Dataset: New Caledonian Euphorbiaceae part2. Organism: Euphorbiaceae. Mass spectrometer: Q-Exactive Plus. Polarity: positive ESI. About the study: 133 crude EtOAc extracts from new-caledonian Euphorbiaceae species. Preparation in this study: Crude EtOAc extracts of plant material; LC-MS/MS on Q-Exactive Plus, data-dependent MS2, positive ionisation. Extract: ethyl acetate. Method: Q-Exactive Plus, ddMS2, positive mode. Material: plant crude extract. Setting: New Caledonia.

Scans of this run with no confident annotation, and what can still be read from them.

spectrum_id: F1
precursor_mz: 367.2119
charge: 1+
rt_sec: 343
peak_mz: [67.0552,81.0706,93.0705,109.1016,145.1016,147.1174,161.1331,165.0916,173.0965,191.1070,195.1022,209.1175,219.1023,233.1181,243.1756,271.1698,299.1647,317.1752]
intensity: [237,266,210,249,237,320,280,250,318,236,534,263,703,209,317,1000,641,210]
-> Small ions: 109.1016 C8H13+, 93.0705 C7H9+, 81.0706 C6H9+, 67.0552 C5H7+. Formula: undetermined. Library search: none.

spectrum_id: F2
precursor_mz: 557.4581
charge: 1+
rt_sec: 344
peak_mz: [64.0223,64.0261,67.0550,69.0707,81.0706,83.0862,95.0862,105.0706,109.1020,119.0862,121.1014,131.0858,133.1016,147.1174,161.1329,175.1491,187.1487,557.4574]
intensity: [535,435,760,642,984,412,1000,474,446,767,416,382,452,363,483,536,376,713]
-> Small ions: 131.0858 C10H11+, 119.0862 C9H11+, 109.1020 C8H13+, 105.0706 C8H9+, 95.0862 C7H11+, 83.0862 C6H11+, 81.0706 C6H9+, 69.0707 C5H9+, 67.0550 C5H7+. Formula: undetermined. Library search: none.

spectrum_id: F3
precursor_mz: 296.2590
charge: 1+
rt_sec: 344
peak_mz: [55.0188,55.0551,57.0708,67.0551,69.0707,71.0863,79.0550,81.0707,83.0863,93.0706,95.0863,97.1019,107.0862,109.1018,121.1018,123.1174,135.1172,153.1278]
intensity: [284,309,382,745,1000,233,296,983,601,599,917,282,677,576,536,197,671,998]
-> Small ions: 109.1018 C8H13+, 107.0862 C8H11+, 97.1019 C7H13+, 95.0863 C7H11+, 93.0706 C7H9+, 83.0863 C6H11+, 81.0707 C6H9+, 79.0550 C6H7+, 71.0863 C5H11+, 69.0707 C5H9+, 67.0551 C5H7+, 57.0708 C4H9+, 55.0551 C4H7+, 55.0188 C3H3O+. Formula: undetermined. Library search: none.

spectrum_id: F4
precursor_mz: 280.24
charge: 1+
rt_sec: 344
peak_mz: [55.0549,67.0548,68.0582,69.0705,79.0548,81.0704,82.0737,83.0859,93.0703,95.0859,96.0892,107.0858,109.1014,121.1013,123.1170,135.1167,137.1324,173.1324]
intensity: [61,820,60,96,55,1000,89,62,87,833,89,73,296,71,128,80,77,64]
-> Small ions: 137.1324 C10H17+, 109.1014 C8H13+, 107.0858 C8H11+, 95.0859 C7H11+, 93.0703 C7H9+, 83.0859 C6H11+, 81.0704 C6H9+, 79.0548 C6H7+, 69.0705 C5H9+, 67.0548 C5H7+, 55.0549 C4H7+. Formula: undetermined. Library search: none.

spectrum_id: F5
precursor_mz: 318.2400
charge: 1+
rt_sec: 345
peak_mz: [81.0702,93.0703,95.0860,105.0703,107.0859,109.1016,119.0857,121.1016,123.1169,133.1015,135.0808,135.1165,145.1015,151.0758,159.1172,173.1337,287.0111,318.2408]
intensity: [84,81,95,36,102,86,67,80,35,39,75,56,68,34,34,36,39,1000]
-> Small ions: 109.1016 C8H13+, 107.0859 C8H11+, 105.0703 C8H9+, 95.0860 C7H11+, 93.0703 C7H9+, 81.0702 C6H9+. Formula: undetermined. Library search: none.

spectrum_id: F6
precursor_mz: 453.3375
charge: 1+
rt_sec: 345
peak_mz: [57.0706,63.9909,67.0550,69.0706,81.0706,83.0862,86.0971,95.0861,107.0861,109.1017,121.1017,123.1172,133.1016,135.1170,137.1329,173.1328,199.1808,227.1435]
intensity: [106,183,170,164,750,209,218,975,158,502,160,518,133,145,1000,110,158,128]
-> Small ions: 173.1328 C13H17+, 137.1329 C10H17+, 109.1017 C8H13+, 107.0861 C8H11+, 95.0861 C7H11+, 86.0971 C5H12N+, 83.0862 C6H11+, 81.0706 C6H9+, 69.0706 C5H9+, 67.0550 C5H7+, 57.0706 C4H9+. Often a marker: 86.0971 (leucine or isoleucine immonium); isomers are possible. Formula: undetermined. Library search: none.

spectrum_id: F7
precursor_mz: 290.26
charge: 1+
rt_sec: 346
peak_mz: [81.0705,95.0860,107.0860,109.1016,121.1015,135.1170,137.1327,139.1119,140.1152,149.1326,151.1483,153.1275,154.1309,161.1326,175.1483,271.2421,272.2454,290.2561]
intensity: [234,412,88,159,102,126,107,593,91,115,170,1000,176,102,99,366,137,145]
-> Small ions: 151.1483 C11H19+, 137.1327 C10H17+, 109.1016 C8H13+, 107.0860 C8H11+, 95.0860 C7H11+, 81.0705 C6H9+. Formula: undetermined. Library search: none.

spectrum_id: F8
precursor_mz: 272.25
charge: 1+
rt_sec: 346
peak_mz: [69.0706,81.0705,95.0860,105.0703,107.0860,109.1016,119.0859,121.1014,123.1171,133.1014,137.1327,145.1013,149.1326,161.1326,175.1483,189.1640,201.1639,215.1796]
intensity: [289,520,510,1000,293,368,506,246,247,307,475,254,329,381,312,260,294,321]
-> Small ions: 69.0706 C5H9+. Formula: undetermined. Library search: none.

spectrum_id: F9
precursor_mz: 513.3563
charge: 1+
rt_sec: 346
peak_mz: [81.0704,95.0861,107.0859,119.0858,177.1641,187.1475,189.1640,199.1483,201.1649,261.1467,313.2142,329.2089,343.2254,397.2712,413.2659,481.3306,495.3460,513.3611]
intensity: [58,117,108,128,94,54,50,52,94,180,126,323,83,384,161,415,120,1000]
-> Small ions: 119.0858 C9H11+, 107.0859 C8H11+, 95.0861 C7H11+, 81.0704 C6H9+. Formula: undetermined. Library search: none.

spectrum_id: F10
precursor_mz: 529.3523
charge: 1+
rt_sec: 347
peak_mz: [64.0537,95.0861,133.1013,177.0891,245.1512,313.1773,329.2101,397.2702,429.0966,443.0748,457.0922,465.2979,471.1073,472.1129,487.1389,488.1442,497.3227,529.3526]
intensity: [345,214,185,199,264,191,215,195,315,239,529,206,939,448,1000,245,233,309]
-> Small ions: 95.0861 C7H11+. Formula: undetermined. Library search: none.

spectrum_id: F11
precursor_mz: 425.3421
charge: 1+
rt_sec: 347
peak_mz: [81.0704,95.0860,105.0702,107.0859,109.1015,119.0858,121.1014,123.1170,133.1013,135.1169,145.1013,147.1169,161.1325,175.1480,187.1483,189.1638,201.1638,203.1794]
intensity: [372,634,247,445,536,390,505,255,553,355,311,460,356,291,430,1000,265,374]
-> Small ions: 119.0858 C9H11+, 109.1015 C8H13+, 107.0859 C8H11+, 105.0702 C8H9+, 95.0860 C7H11+, 81.0704 C6H9+. Formula: undetermined. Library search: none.

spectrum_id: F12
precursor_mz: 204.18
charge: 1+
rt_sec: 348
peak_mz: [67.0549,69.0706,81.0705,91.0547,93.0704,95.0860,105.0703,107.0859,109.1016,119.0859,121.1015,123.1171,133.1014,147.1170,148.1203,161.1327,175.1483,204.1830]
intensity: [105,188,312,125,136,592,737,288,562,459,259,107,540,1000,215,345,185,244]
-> Formula: undetermined. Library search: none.

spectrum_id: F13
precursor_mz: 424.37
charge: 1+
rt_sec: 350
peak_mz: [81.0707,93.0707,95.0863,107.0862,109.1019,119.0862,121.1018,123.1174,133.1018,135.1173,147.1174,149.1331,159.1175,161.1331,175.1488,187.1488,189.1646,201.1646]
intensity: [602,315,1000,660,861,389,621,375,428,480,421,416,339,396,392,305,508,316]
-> Small ions: 119.0862 C9H11+, 109.1019 C8H13+, 107.0862 C8H11+, 95.0863 C7H11+, 93.0707 C7H9+, 81.0707 C6H9+. Formula: undetermined. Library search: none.

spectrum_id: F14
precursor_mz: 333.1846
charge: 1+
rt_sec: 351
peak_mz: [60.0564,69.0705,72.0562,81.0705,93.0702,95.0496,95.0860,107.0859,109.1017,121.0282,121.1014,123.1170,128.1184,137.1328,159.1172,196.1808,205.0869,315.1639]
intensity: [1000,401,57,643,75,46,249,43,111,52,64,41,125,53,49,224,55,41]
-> Small ions: 137.1328 C10H17+, 109.1017 C8H13+, 95.0860 C7H11+, 93.0702 C7H9+, 81.0705 C6H9+, 69.0705 C5H9+. Formula: undetermined. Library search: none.

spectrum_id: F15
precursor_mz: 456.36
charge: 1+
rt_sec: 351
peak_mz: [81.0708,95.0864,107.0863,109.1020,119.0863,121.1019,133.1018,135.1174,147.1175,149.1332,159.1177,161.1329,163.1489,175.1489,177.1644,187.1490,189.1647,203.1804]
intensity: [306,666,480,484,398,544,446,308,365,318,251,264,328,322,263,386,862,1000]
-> Small ions: 163.1489 C12H19+, 119.0863 C9H11+, 109.1020 C8H13+, 107.0863 C8H11+, 95.0864 C7H11+, 81.0708 C6H9+. Formula: undetermined. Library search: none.

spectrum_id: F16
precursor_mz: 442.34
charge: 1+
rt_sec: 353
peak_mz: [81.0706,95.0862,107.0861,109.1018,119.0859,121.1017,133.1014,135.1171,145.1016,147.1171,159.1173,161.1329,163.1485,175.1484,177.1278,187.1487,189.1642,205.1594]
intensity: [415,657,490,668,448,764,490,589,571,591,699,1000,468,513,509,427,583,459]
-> Best ion formula, uncertain: C29H45O3+. What was isolated is the M+1 isotope of that ion.

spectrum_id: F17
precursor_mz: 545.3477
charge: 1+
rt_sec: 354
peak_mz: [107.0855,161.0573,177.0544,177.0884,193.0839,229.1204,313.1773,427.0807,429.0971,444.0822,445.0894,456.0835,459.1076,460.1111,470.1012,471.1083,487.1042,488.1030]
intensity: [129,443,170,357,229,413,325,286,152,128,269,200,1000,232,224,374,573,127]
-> Small ions: 107.0855 C8H11+. Formula: undetermined. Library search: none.

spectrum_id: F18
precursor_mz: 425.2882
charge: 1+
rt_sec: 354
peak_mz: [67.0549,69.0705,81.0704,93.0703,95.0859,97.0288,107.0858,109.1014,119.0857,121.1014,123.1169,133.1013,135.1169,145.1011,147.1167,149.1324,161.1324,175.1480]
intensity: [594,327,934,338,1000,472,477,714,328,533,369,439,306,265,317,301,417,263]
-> Small ions: 119.0857 C9H11+, 109.1014 C8H13+, 107.0858 C8H11+, 95.0859 C7H11+, 93.0703 C7H9+, 81.0704 C6H9+, 69.0705 C5H9+, 67.0549 C5H7+. Formula: undetermined. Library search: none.

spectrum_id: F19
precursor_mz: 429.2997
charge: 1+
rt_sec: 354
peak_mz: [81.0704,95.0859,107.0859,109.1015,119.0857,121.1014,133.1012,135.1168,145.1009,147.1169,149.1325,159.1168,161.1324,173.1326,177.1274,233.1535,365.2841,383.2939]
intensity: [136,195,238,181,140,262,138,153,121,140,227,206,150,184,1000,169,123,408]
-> Small ions: 173.1326 C13H17+, 119.0857 C9H11+, 109.1015 C8H13+, 107.0859 C8H11+, 95.0859 C7H11+, 81.0704 C6H9+. Formula: undetermined. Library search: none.

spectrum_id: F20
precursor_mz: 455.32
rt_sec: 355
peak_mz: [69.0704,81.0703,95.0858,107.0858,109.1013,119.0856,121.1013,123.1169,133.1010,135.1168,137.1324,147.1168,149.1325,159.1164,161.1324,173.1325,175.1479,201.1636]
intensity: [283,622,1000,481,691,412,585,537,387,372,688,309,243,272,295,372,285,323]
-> Small ions: 173.1325 C13H17+, 137.1324 C10H17+, 119.0856 C9H11+, 109.1013 C8H13+, 107.0858 C8H11+, 95.0858 C7H11+, 81.0703 C6H9+, 69.0704 C5H9+. Formula: undetermined. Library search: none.

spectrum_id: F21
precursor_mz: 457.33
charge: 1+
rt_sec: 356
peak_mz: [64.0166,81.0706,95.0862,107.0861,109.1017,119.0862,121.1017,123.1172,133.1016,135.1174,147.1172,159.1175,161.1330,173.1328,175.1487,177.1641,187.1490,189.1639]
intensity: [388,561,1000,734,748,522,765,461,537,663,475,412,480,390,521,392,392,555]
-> Small ions: 173.1328 C13H17+, 119.0862 C9H11+, 109.1017 C8H13+, 107.0861 C8H11+, 95.0862 C7H11+, 81.0706 C6H9+. Formula: undetermined. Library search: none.

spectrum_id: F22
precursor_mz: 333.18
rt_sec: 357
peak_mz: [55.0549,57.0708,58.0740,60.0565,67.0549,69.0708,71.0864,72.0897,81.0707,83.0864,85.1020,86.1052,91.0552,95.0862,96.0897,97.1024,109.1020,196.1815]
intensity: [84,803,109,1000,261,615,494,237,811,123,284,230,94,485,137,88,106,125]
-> Small ions: 109.1020 C8H13+, 97.1024 C7H13+, 95.0862 C7H11+, 91.0552 C7H7+, 85.1020 C6H13+, 83.0864 C6H11+, 81.0707 C6H9+, 71.0864 C5H11+, 69.0708 C5H9+, 67.0549 C5H7+, 57.0708 C4H9+, 55.0549 C4H7+. Formula: undetermined. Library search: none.

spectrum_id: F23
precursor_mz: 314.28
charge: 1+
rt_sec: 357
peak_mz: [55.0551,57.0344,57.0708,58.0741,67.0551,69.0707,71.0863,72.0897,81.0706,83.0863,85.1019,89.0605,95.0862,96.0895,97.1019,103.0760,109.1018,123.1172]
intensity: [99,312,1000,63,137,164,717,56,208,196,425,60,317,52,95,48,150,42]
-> Small ions: 109.1018 C8H13+, 97.1019 C7H13+, 95.0862 C7H11+, 89.0605 C4H9O2+, 85.1019 C6H13+, 83.0863 C6H11+, 81.0706 C6H9+, 71.0863 C5H11+, 69.0707 C5H9+, 67.0551 C5H7+, 57.0708 C4H9+, 57.0344 C3H5O+, 55.0551 C4H7+. Formula: undetermined. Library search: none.

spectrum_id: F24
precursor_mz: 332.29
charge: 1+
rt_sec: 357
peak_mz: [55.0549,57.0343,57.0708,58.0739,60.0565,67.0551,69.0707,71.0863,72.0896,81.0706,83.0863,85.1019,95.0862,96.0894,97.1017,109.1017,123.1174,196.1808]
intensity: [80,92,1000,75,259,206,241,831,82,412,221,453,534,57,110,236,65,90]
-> Small ions: 109.1017 C8H13+, 97.1017 C7H13+, 95.0862 C7H11+, 85.1019 C6H13+, 83.0863 C6H11+, 81.0706 C6H9+, 71.0863 C5H11+, 69.0707 C5H9+, 67.0551 C5H7+, 57.0708 C4H9+, 57.0343 C3H5O+, 55.0549 C4H7+. Formula: undetermined. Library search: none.

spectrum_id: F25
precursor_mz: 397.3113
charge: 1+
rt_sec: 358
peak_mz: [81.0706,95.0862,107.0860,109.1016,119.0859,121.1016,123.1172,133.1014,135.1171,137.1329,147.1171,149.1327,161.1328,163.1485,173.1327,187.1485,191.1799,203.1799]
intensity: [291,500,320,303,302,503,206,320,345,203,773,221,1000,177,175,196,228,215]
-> Small ions: 173.1327 C13H17+, 163.1485 C12H19+, 137.1329 C10H17+, 119.0859 C9H11+, 109.1016 C8H13+, 107.0860 C8H11+, 95.0862 C7H11+, 81.0706 C6H9+. Formula: undetermined. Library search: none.
